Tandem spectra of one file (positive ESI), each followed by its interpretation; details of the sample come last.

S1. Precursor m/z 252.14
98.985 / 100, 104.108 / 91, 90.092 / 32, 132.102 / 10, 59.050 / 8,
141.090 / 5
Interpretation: Low-mass fragments fit 132.102 C6H14NO2+, 104.108 C5H14NO+, 90.092 C4H12NO+. Possible markers: 104.108 (choline). Retention time: 708 s.

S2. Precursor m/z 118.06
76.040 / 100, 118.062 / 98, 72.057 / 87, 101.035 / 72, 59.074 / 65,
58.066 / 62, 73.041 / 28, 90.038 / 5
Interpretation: Unknown. Retention time: 718 s.

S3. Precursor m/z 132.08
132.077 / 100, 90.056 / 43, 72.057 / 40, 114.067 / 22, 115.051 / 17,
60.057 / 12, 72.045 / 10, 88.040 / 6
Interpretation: Unassigned. Retention time: 710 s.

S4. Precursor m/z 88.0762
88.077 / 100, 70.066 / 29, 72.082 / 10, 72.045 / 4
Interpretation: Low-mass fragments fit 72.082 C4H10N+, 72.045 C3H6NO+, 70.066 C4H8N+. Possible markers: 70.066 (proline immonium). Retention time: 706 s.

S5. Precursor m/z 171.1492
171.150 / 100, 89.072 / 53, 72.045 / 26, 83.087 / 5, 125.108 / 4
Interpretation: Low-mass fragments fit 125.108 C7H13N2+, 89.072 C3H9N2O+, 83.087 C6H11+, 72.045 C3H6NO+. Retention time: 722 s.

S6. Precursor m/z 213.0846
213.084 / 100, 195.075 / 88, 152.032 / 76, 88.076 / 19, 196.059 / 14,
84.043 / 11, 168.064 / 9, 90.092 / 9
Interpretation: Low-mass fragments fit 90.092 C4H12NO+, 88.076 C4H10NO+. Retention time: 716 s.

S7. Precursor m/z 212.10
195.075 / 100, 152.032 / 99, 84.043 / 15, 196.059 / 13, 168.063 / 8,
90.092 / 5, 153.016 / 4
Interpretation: Low-mass fragments fit 90.092 C4H12NO+. Retention time: 708 s.

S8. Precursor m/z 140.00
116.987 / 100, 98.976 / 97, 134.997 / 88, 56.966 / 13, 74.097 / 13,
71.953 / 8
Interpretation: Likely inorganic or metal-containing ion. Confidence 0.80. Retention time: 720 s.

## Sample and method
Organism or sample type: Cellulomonas_sp
Mass spectrometer: Q Exactive
Preparation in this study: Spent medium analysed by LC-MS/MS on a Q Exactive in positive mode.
Strain: URHD0024
Treatment: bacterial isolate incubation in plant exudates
Method: Q Exactive, positive mode, LC-MS/MS
Material: spent medium
Dataset: Avena isolates exudates uptake
Keywords: Avena, isolates, exudates, uptake
